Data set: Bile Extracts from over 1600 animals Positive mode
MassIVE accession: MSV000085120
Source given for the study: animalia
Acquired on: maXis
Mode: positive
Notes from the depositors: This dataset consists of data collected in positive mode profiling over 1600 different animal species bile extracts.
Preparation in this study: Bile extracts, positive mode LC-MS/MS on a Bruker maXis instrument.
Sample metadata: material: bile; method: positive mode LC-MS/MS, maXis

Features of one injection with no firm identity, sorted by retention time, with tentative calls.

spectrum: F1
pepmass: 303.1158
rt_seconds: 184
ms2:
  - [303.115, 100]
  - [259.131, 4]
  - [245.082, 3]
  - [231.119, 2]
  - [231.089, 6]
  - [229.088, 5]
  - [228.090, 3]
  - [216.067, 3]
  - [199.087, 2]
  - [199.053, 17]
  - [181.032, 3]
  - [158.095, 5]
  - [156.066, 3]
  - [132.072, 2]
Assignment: No confident match or formula.

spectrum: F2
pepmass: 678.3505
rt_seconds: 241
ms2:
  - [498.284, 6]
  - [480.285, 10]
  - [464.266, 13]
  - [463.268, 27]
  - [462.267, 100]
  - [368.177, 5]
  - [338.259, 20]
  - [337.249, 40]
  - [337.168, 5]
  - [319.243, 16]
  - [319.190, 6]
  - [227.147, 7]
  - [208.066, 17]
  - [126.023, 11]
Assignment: [M+H]+ of C32H55NO12S; a weak lead is CC(CCC(=O)NCCS(=O)(=O)O)C1CCC2C3C(O)CC4CC(OC5OC(CO)C(O)C(O)C5O)CCC4(C)C3CC(O)C12C or something close to it. Likely class: Steroids and steroid derivatives. Confidence 0.52.
Peak formulas, by exact mass: 126.023 C2H8NO3S+; 227.147 C13H23OS+; 319.190 C19H27O4+; 337.168 C15H29O6S+; 337.249 C24H33O+; 462.267 C22H40NO9+
Structure candidates for C32H55NO12S [M+H]+, most likely first: CC(CCC(=O)NCCS(=O)(=O)O)C1CCC2C3C(O)CC4CC(OC5OC(CO)C(O)C(O)C5O)CCC4(C)C3CC(O)C12C 0.43; something else 0.57

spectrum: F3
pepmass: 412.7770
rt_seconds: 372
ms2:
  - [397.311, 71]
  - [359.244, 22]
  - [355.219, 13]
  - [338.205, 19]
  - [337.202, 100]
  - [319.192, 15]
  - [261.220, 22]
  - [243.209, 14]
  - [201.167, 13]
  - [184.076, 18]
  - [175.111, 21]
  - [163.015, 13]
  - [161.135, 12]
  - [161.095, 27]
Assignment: Unassigned.

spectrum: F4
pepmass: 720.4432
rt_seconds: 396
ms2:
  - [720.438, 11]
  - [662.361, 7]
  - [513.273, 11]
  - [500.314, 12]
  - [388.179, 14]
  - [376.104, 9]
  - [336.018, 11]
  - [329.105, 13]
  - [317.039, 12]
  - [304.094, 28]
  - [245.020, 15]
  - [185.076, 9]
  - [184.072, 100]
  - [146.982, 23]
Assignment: Ion formula probably C36H67NO11P+. Likely class: Glycerophospholipids. Confidence 0.59.
Peak formulas, by exact mass: 245.020 C9H10O6P+; 500.314 C26H47NO6P+; 662.361 C32H57NO11P+; 720.438 C36H67NO11P+ precursor

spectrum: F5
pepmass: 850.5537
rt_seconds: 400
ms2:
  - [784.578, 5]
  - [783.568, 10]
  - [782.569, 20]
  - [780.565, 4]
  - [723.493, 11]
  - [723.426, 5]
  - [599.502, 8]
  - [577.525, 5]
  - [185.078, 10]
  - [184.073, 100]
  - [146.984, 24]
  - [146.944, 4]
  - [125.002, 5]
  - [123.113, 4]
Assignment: Ion formula probably C45H82NNaO10P+. Another ion of the same compound would help confirm this. Confidence 0.66.
Peak formulas, by exact mass: 146.984 C4H4O4P+; 723.426 C37H65NaO10P+

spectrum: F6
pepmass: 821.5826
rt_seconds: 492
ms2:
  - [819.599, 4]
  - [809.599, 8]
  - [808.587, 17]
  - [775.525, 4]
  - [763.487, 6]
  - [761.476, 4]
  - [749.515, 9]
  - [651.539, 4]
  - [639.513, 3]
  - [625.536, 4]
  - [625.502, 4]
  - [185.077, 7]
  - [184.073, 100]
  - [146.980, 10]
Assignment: A weak lead: PC 38:7, C46H78NO8P, [M+NH4]+. Another ion of the same compound would help confirm this. Confidence 0.51.

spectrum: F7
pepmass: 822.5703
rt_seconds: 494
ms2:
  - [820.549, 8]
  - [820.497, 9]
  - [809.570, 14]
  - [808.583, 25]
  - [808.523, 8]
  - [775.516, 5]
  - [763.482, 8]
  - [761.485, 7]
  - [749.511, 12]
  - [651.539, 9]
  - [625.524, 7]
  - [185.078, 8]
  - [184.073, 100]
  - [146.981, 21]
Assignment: A weak lead: PC 38:6;O, C46H80NO9P, [M+H]+. A better scan would help confirm this. Confidence 0.54.
Peak formulas, by exact mass: 749.511 C43H74O8P+

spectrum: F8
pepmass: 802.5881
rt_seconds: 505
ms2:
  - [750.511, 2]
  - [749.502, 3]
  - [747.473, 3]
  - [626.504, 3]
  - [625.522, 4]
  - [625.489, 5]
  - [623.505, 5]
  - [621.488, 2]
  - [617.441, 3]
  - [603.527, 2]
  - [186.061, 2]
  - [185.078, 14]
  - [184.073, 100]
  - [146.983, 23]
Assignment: Likely the lipid PC 36:2;O (C44H84NO9P, [M+H]+). A better scan would help confirm this. Confidence 0.70.
Peak formulas, by exact mass: 146.983 C4H4O4P+; 625.522 C41H69O4+

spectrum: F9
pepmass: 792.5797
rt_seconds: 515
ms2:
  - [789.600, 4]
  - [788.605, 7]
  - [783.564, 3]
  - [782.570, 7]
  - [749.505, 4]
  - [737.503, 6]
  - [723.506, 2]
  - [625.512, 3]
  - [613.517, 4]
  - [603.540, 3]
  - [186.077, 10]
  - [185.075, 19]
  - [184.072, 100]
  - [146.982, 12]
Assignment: Ion formula probably C42H83NO10P+. Another ion of the same compound would help confirm this. Confidence 0.53.
Peak formulas, by exact mass: 613.517 C40H69O4+

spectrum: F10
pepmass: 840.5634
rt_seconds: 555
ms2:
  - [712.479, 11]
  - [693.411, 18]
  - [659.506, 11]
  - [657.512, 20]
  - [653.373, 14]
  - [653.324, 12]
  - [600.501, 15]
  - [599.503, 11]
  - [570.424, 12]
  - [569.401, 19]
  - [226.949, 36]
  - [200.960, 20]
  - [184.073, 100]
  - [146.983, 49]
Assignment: Ion formula probably C44H84NNaO10P+. Another ion of the same compound would help confirm this. Confidence 0.53.
Peak formulas, by exact mass: 600.501 C38H66NO4+; 653.373 C33H59NaO9P+

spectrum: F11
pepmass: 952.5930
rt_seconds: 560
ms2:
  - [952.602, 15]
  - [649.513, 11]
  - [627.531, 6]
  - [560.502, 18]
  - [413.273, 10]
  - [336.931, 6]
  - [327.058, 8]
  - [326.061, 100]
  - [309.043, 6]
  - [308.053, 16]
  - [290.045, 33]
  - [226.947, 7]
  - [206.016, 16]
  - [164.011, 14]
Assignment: [M+Na]+ of C49H88NO13P; a weak lead is CCCCCC=CCC=CCC=CCC=CCCCCCC(=O)OC(COC(=O)CCCCCCCCCCCCCCC)COP(=O)(O)OCCNCC1(O)OCC(O)C(O)C1O or something close to it. Likely class: Glycerophospholipids. Confidence 0.51.
Peak formulas, by exact mass: 413.273 C19H41O9+

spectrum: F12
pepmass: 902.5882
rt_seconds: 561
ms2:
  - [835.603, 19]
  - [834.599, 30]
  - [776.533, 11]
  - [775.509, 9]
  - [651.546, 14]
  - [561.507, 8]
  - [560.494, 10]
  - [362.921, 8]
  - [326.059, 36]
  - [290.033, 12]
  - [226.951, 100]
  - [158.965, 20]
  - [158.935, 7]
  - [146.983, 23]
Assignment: Ion formula probably C49H86NNaO10P+. Another ion of the same compound would help confirm this.

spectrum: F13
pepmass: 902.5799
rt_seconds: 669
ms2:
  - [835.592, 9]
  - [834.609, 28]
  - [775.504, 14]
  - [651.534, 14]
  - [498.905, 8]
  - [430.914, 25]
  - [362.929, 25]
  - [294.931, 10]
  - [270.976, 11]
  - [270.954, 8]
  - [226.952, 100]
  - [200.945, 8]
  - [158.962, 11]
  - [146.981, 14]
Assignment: Ion formula probably C49H86NNaO10P+. Another ion of the same compound would help confirm this. Some main peaks are unassigned, so the spectrum may be mixed.

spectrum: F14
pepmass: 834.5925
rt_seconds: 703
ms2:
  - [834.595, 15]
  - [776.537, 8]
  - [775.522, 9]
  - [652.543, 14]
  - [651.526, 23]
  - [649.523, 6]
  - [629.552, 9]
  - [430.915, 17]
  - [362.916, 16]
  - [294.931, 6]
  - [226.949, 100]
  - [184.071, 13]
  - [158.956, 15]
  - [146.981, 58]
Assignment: Ion formula probably C48H85NO8P+. A better scan would help confirm this. Some main peaks are unassigned, so the spectrum may be mixed.
